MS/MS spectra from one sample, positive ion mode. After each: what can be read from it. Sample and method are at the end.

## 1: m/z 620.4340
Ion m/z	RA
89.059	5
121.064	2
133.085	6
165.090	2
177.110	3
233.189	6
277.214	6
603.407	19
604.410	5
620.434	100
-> [M+NH4]+ of C32H58O10; best candidate, uncertain: Igepal CA, CC(C)(C)CC(C)(C)c1ccc(OCCOCCOCCOCCOCCOCCOCCOCCOCCO)cc1. Likely class: Benzene and substituted derivatives. Estimated probability 0.60. RT = 772 s.
Fragment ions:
  89.059 C4H9O2+
  133.085 C6H13O3+
  277.214 C18H29O2+
  603.407 C32H59O10+
  620.434 C32H62NO10+ precursor
Ranked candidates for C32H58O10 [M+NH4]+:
  Igepal CA, CC(C)(C)CC(C)(C)c1ccc(OCCOCCOCCOCCOCCOCCOCCOCCOCCO)cc1 0.60
  CCCCCCCCc1ccc(OCCOCCOCCOCCOCCOCCOCCOCCOCCO)cc1 0.13
  none of these 0.27

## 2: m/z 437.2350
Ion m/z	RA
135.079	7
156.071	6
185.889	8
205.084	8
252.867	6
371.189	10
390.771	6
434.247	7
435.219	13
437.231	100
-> Ion formula C18H38NaO10+; adduct and structure open. This ion alone may not settle the call. RT = 784 s

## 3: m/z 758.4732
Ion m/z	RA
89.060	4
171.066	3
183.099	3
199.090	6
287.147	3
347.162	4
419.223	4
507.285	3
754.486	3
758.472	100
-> Ion formula C32H72NO18+; adduct and structure open. This ion alone may not settle the call. RT = 781 s

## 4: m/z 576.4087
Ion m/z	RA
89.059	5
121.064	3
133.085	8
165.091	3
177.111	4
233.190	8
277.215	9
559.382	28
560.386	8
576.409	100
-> Likely Anapoe-X-114, CC(C)(C)CC(C)(C)c1ccc(OCCOCCOCCOCCOCCOCCOCCOCCO)cc1 (C30H54O9, [M+NH4]+). Likely class: Benzene and substituted derivatives. Estimated probability 0.75. RT = 787 s.
Fragment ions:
  89.059 C4H9O2+ (*CCOCCO)
  133.085 C6H13O3+ (*CCOCCOCCO)
  277.215 C18H29O2+ (*CCOCCOc1ccc(C(C)(C)CC(C)(C)C)cc1)
  559.382 C30H55O9+
  576.409 C30H58NO9+ precursor
Ranked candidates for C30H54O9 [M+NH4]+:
  Anapoe-X-114, CC(C)(C)CC(C)(C)c1ccc(OCCOCCOCCOCCOCCOCCOCCOCCO)cc1 0.75
  CCCCCCCCc1ccc(OCCOCCOCCOCCOCCOCCOCCOCCO)cc1 0.04
  none of these 0.21

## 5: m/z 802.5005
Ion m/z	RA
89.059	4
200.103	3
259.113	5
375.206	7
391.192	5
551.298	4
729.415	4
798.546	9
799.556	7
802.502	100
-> Low-mass fragments fit 89.059 C4H9O2+. Possible markers: 89.059 (polyethylene glycol unit). RT = 768 s

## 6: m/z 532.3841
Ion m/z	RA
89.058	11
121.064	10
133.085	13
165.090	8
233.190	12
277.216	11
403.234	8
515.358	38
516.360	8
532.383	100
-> Likely CC(C)(C)CC(C)(C)c1ccc(OCCOCCOCCOCCOCCOCCOCCO)cc1 (C28H50O8, [M+NH4]+). Likely class: Benzene and substituted derivatives. Estimated probability 0.76. RT = 757 s.
Fragment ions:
  277.216 C18H29O2+ (*CCOCCOc1ccc(C(C)(C)CC(C)(C)C)cc1)
  403.234 C20H35O8+ (*c1ccc(OCCOCCOCCOCCOCCOCCOCCO)cc1)
  515.358 C28H51O8+
  532.383 C28H54NO8+ precursor
Ranked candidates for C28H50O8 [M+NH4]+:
  CC(C)(C)CC(C)(C)c1ccc(OCCOCCOCCOCCOCCOCCOCCO)cc1 0.76
  CCCCCC(C)(C)c1ccc(OCCOCCOCCOCCOCCOCCOCCO)cc1 0.04
  none of these 0.20

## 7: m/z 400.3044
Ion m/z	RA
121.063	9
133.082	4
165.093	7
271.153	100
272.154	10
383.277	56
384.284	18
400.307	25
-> [M+NH4]+ of C22H38O5; best candidate, uncertain: Triton X-45(n=4), CC(C)(C)CC(C)(C)c1ccc(OCCOCCOCCOCCO)cc1. Likely class: Benzene and substituted derivatives. Estimated probability 0.67. RT = 801 s.
Fragment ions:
  271.153 C14H23O5+
  383.277 C22H39O5+
Ranked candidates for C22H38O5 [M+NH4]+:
  Triton X-45(n=4), CC(C)(C)CC(C)(C)c1ccc(OCCOCCOCCOCCO)cc1 0.67
  CCCCCC(C)(C)c1ccc(OCCOCCOCCOCCO)cc1 0.03
  none of these 0.30

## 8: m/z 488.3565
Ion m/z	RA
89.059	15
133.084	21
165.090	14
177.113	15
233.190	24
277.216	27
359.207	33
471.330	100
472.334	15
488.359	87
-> Likely CC(C)(C)CC(C)(C)c1ccc(OCCOCCOCCOCCOCCOCCO)cc1 (C26H46O7, [M+NH4]+). Likely class: Benzene and substituted derivatives. Estimated probability 0.76. RT = 791 s.
Fragment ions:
  359.207 C18H31O7+ (*c1ccc(OCCOCCOCCOCCOCCOCCO)cc1)
  471.330 C26H47O7+
  488.359 C26H50NO7+ precursor
Ranked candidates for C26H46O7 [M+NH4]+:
  CC(C)(C)CC(C)(C)c1ccc(OCCOCCOCCOCCOCCOCCO)cc1 0.76
  none of these 0.24

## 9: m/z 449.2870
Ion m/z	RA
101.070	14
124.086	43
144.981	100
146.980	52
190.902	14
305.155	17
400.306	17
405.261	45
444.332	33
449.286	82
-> Ion formula C24H42NaO6+; adduct and structure open. This ion alone may not settle the call. Some main peaks are unassigned, so the spectrum may be mixed. RT = 754 s

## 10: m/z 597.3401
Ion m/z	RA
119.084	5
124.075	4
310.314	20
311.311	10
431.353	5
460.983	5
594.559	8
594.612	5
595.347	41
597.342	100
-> Ion formula C30H54KO9+; adduct and structure open. This ion alone may not settle the call. RT = 776 s

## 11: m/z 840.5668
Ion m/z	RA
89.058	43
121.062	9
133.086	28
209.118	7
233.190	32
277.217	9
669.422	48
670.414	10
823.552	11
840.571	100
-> Tentative composition C42H82NO15+. Estimated probability 0.60. RT = 783 s.
Fragment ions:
  89.058 C4H9O2+
  133.086 C6H13O3+
  209.118 C12H17O3+
  277.217 C18H29O2+
  840.571 C42H82NO15+ precursor
Ranked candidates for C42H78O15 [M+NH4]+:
  CCCCCCCCc1ccc(OCCOCCOCCOCCOCCOCCOCCOCCOCCOCCOCCOCCOCCOCCO)cc1 0.12
  Triton X-100.14, CC(C)(C)CC(C)(C)c1ccc(OCCOCCOCCOCCOCCOCCOCCOCCOCCOCCOCCOCCOCCOCCO)cc1 0.08
  none of these 0.80

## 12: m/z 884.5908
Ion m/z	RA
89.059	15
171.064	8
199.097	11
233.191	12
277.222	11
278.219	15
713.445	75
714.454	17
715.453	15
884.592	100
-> Low-mass fragments fit 89.059 C4H9O2+. Possible markers: 89.059 (polyethylene glycol unit). RT = 800 s

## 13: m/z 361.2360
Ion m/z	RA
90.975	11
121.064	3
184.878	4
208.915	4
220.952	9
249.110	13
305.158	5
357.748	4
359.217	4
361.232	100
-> Tentative composition C20H34NaO4+. This scan alone may not settle the call. RT = 743 s

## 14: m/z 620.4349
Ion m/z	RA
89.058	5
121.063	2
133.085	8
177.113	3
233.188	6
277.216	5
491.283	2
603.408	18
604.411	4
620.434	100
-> [M+NH4]+ of C32H58O10; best candidate, uncertain: Igepal CA, CC(C)(C)CC(C)(C)c1ccc(OCCOCCOCCOCCOCCOCCOCCOCCOCCO)cc1. Likely class: Benzene and substituted derivatives. Estimated probability 0.60. RT = 736 s.
Fragment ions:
  89.058 C4H9O2+
  133.085 C6H13O3+
  277.216 C18H29O2+
  491.283 C24H43O10+
  603.408 C32H59O10+
  620.434 C32H62NO10+ precursor
Ranked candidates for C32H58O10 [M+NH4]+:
  Igepal CA, CC(C)(C)CC(C)(C)c1ccc(OCCOCCOCCOCCOCCOCCOCCOCCOCCO)cc1 0.60
  CCCCCCCCc1ccc(OCCOCCOCCOCCOCCOCCOCCOCCOCCO)cc1 0.13
  none of these 0.27

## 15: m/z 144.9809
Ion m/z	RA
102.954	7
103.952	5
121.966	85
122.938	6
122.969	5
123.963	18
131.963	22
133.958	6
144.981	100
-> Likely inorganic or metal-containing ion. Estimated probability 0.80. RT = 736 s

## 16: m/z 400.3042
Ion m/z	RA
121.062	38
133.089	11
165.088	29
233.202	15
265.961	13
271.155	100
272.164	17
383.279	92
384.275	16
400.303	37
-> [M+NH4]+ of C22H38O5; best candidate, uncertain: Triton X-45(n=4), CC(C)(C)CC(C)(C)c1ccc(OCCOCCOCCOCCO)cc1. Likely class: Benzene and substituted derivatives. This scan alone may not settle the call. Estimated probability 0.52. RT = 760 s.
Fragment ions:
  271.155 C14H23O5+
  383.279 C22H39O5+
  384.275 C21H38NO5+
  400.303 C22H42NO5+ precursor
Ranked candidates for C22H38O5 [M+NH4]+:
  Triton X-45(n=4), CC(C)(C)CC(C)(C)c1ccc(OCCOCCOCCOCCO)cc1 0.52
  none of these 0.48

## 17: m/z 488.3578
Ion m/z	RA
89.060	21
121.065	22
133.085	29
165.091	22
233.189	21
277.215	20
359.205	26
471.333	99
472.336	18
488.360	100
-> Likely CC(C)(C)CC(C)(C)c1ccc(OCCOCCOCCOCCOCCOCCO)cc1 (C26H46O7, [M+NH4]+). Likely class: Benzene and substituted derivatives. Estimated probability 0.76. RT = 756 s.
Fragment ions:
  359.205 C18H31O7+ (*c1ccc(OCCOCCOCCOCCOCCOCCO)cc1)
  471.333 C26H47O7+
  488.360 C26H50NO7+ precursor
Ranked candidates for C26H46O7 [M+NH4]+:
  CC(C)(C)CC(C)(C)c1ccc(OCCOCCOCCOCCOCCOCCO)cc1 0.76
  none of these 0.24

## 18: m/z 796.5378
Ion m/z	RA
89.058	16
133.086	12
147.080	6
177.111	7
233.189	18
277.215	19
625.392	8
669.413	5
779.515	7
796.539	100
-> [M+NH4]+ of C40H74O14; a weak lead is Triton X-100.13, CC(C)(C)CC(C)(C)c1ccc(OCCOCCOCCOCCOCCOCCOCCOCCOCCOCCOCCOCCOCCO)cc1 or something close to it. This scan alone may not settle the call. Estimated probability 0.51. RT = 761 s.
Fragment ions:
  89.058 C4H9O2+
  133.086 C6H13O3+
  147.080 C10H11O+
  277.215 C18H29O2+
  779.515 C40H75O14+
  796.539 C40H78NO14+ precursor
Ranked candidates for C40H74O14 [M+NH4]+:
  Triton X-100.13, CC(C)(C)CC(C)(C)c1ccc(OCCOCCOCCOCCOCCOCCOCCOCCOCCOCCOCCOCCOCCO)cc1 0.30
  CCCCCCCCc1ccc(OCCOCCOCCOCCOCCOCCOCCOCCOCCOCCOCCOCCOCCO)cc1 0.12
  none of these 0.58

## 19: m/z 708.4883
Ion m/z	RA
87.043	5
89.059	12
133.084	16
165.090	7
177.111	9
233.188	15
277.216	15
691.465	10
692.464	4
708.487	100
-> Likely formula C36H66O12 ([M+NH4]+, ion C36H70NO12+). Estimated probability 0.95. RT = 791 s.
Fragment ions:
  87.043 C4H7O2+
  89.059 C4H9O2+
  277.216 C18H29O2+
  691.465 C36H67O12+
  708.487 C36H70NO12+ precursor
Ranked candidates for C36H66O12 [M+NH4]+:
  Octoxynol-11, CC(C)(C)CC(C)(C)c1ccc(OCCOCCOCCOCCOCCOCCOCCOCCOCCOCCOCCO)cc1 0.51
  CCCCCCCCc1ccc(OCCOCCOCCOCCOCCOCCOCCOCCOCCOCCOCCO)cc1 0.11
  none of these 0.38

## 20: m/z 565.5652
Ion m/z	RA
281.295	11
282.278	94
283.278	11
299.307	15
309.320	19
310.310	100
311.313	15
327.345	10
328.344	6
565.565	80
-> [M+H]+ of C36H72N2O2; probably N-[2-(hexadecanoylamino)ethyl]octadecanamide, CCCCCCCCCCCCCCCCCC(=O)NCCNC(=O)CCCCCCCCCCCCCCC or a near isomer. Estimated probability 0.71. RT = 790 s.
Fragment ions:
  281.295 C18H37N2+
  282.278 C18H36NO+
  299.307 C18H39N2O+
  310.310 C20H40NO+
  565.565 C36H73N2O2+ precursor
Ranked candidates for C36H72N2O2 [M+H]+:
  N-[2-(hexadecanoylamino)ethyl]octadecanamide, CCCCCCCCCCCCCCCCCC(=O)NCCNC(=O)CCCCCCCCCCCCCCC 0.71
  none of these 0.29

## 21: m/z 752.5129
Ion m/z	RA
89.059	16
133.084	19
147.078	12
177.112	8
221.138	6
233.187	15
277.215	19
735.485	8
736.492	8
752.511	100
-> [M+NH4]+ of C38H70O13; a weak lead is CC(C)(C)CC(C)(C)c1ccc(OCCOCCOCCOCCOCCOCCOCCOCCOCCOCCOCCOCCO)cc1 or something close to it. Estimated probability 0.52. RT = 760 s.
Fragment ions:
  89.059 C4H9O2+
  133.084 C6H13O3+
  147.078 C10H11O+
  221.138 C10H21O5+
  277.215 C18H29O2+
  735.485 C38H71O13+
  752.511 C38H74NO13+ precursor
Ranked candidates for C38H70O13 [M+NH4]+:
  CC(C)(C)CC(C)(C)c1ccc(OCCOCCOCCOCCOCCOCCOCCOCCOCCOCCOCCOCCO)cc1 0.46
  CCCCCCCCc1ccc(OCCOCCOCCOCCOCCOCCOCCOCCOCCOCCOCCOCCO)cc1 0.12
  none of these 0.42

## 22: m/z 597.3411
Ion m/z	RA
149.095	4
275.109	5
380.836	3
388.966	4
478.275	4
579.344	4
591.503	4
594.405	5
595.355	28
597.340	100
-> Ion formula C30H54KO9+; adduct and structure open. This ion alone may not settle the call. RT = 742 s

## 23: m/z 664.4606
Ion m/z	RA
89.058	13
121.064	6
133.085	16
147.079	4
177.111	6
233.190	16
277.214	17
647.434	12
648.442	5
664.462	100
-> [M+NH4]+ of C34H62O11; best candidate, uncertain: Oxtoxynol-10, CC(C)(C)CC(C)(C)c1ccc(OCCOCCOCCOCCOCCOCCOCCOCCOCCOCCO)cc1. Likely class: Benzene and substituted derivatives. Estimated probability 0.58. RT = 781 s.
Fragment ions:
  89.058 C4H9O2+
  133.085 C6H13O3+
  147.079 C10H11O+
  277.214 C18H29O2+
  647.434 C34H63O11+
  664.462 C34H66NO11+ precursor
Ranked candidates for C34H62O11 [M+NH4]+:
  Oxtoxynol-10, CC(C)(C)CC(C)(C)c1ccc(OCCOCCOCCOCCOCCOCCOCCOCCOCCOCCO)cc1 0.58
  CCCCCCCCc1ccc(OCCOCCOCCOCCOCCOCCOCCOCCOCCOCCO)cc1 0.10
  CCCCCC(C)(C)c1ccc(OCCOCCOCCOCCOCCOCCOCCOCCOCCOCCO)cc1 0.04
  none of these 0.28

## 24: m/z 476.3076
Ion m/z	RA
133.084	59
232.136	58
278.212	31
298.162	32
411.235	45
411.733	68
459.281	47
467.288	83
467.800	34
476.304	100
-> Tentative composition C20H46NO11+. This scan alone may not settle the call. Some main peaks are unassigned, so the spectrum may be mixed. RT = 767 s

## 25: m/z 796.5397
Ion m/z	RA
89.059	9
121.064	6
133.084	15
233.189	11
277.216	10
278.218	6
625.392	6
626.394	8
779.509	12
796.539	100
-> [M+NH4]+ of C40H74O14; a weak lead is Triton X-100.13, CC(C)(C)CC(C)(C)c1ccc(OCCOCCOCCOCCOCCOCCOCCOCCOCCOCCOCCOCCOCCO)cc1 or something close to it. This scan alone may not settle the call. Estimated probability 0.51. RT = 796 s.
Fragment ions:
  89.059 C4H9O2+
  133.084 C6H13O3+
  277.216 C18H29O2+
  779.509 C40H75O14+
  796.539 C40H78NO14+ precursor
Ranked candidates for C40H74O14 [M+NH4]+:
  Triton X-100.13, CC(C)(C)CC(C)(C)c1ccc(OCCOCCOCCOCCOCCOCCOCCOCCOCCOCCOCCOCCOCCO)cc1 0.30
  CCCCCCCCc1ccc(OCCOCCOCCOCCOCCOCCOCCOCCOCCOCCOCCOCCOCCO)cc1 0.12
  none of these 0.58

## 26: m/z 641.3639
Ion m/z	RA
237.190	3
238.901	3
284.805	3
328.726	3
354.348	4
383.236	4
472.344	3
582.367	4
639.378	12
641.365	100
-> Ion formula C32H58KO10+; adduct and structure open. This ion alone may not settle the call. RT = 774 s

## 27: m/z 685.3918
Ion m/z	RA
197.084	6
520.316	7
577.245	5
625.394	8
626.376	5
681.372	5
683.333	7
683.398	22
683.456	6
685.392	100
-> Ion formula C34H62KO11+; adduct and structure open. This ion alone may not settle the call. RT = 774 s

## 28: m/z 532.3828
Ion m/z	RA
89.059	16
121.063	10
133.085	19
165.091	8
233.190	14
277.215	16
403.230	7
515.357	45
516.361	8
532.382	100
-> Likely CC(C)(C)CC(C)(C)c1ccc(OCCOCCOCCOCCOCCOCCOCCO)cc1 (C28H50O8, [M+NH4]+). Likely class: Benzene and substituted derivatives. Estimated probability 0.75. RT = 791 s.
Fragment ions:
  277.215 C18H29O2+ (*CCOCCOc1ccc(C(C)(C)CC(C)(C)C)cc1)
  403.230 C20H35O8+ (*c1ccc(OCCOCCOCCOCCOCCOCCOCCO)cc1)
  515.357 C28H51O8+
  532.382 C28H54NO8+ precursor
Ranked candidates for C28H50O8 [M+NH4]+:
  CC(C)(C)CC(C)(C)c1ccc(OCCOCCOCCOCCOCCOCCOCCO)cc1 0.75
  CCCCCC(C)(C)c1ccc(OCCOCCOCCOCCOCCOCCOCCO)cc1 0.04
  none of these 0.21

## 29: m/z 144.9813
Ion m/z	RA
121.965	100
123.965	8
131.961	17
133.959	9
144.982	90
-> Likely inorganic or metal-containing ion. Estimated probability 0.80. RT = 768 s

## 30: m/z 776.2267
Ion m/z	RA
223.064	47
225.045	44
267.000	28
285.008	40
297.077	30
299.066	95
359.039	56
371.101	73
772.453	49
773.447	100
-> Likely siloxane background ion. This scan alone may not settle the call. Estimated probability 0.93. RT = 764 s

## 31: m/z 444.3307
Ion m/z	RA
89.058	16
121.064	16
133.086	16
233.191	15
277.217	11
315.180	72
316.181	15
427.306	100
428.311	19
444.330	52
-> Likely CC(C)(C)CC(C)(C)c1ccc(OCCOCCOCCOCCOCCO)cc1 (C24H42O6, [M+NH4]+). Likely class: Benzene and substituted derivatives. Estimated probability 0.74. RT = 758 s.
Fragment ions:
  315.180 C16H27O6+ (*c1ccc(OCCOCCOCCOCCOCCO)cc1)
  427.306 C24H43O6+
  444.330 C24H46NO6+ precursor
Ranked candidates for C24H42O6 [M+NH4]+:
  CC(C)(C)CC(C)(C)c1ccc(OCCOCCOCCOCCOCCO)cc1 0.74
  CCCCCC(C)(C)c1ccc(OCCOCCOCCOCCOCCO)cc1 0.05
  none of these 0.21

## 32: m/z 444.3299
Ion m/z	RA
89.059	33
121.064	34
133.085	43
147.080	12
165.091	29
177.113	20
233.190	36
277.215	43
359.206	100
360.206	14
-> Ion formula C24H46NO6+; adduct and structure open. Likely class: Benzene and substituted derivatives. This scan alone may not settle the call. Estimated probability 0.97. RT = 790 s.
Fragment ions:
  147.080 C10H11O+

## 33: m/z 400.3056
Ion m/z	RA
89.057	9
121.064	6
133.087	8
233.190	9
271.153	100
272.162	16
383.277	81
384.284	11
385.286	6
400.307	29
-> [M+NH4]+ of C22H38O5; best candidate, uncertain: Triton X-45(n=4), CC(C)(C)CC(C)(C)c1ccc(OCCOCCOCCOCCO)cc1. Likely class: Benzene and substituted derivatives. Estimated probability 0.67. RT = 728 s.
Fragment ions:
  271.153 C14H23O5+
  383.277 C22H39O5+
  400.307 C22H42NO5+ precursor
Ranked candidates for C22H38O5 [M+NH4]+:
  Triton X-45(n=4), CC(C)(C)CC(C)(C)c1ccc(OCCOCCOCCOCCO)cc1 0.67
  CCCCCC(C)(C)c1ccc(OCCOCCOCCOCCO)cc1 0.03
  none of these 0.30

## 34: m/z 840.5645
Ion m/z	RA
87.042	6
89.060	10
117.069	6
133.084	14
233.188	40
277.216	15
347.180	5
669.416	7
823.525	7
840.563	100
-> Tentative composition C42H82NO15+. The call may need more than this one scan. Estimated probability 0.55. RT = 747 s.
Fragment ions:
  89.060 C4H9O2+
  117.069 C9H9+
  133.084 C6H13O3+
  277.216 C18H29O2+
  347.180 C27H23+
  840.563 C42H82NO15+ precursor
Ranked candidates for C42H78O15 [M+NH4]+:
  Triton X-100.14, CC(C)(C)CC(C)(C)c1ccc(OCCOCCOCCOCCOCCOCCOCCOCCOCCOCCOCCOCCOCCOCCO)cc1 0.16
  CCCCCCCCc1ccc(OCCOCCOCCOCCOCCOCCOCCOCCOCCOCCOCCOCCOCCOCCO)cc1 0.09
  none of these 0.75

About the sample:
Organism: Citrus sinensis
MS platform: maXis 4G
Extract: ethanol (100%)
Material: leaf
Project: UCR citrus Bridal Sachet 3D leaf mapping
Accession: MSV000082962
